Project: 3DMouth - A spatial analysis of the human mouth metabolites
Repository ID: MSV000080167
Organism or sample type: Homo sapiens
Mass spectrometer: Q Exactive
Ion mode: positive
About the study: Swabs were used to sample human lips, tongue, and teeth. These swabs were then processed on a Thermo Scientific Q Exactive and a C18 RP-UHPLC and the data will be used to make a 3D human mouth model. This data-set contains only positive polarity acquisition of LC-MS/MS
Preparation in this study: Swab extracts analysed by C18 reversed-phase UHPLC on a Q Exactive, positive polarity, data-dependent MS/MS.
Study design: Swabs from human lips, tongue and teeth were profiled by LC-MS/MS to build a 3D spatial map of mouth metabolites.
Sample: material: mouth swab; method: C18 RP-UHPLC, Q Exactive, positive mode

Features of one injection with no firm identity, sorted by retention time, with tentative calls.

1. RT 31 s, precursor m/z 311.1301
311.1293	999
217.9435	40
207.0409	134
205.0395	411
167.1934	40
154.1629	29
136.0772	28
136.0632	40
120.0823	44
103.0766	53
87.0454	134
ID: By mass alone: 120.0823 C8H10N+, 87.0454 C4H7O2+.

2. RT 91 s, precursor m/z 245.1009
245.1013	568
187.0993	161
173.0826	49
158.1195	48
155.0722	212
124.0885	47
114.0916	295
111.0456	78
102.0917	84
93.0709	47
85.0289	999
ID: Tentative composition C10H14N4NaO2+. A better scan would help confirm this. Estimated probability 0.80.

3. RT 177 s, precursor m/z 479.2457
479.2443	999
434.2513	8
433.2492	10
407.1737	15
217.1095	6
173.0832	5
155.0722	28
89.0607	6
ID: C20H40NaO11+; most likely C20H40O11 as [M+Na]+. No structure assigned. Another ion of the same compound would help confirm this. Estimated probability 0.86.
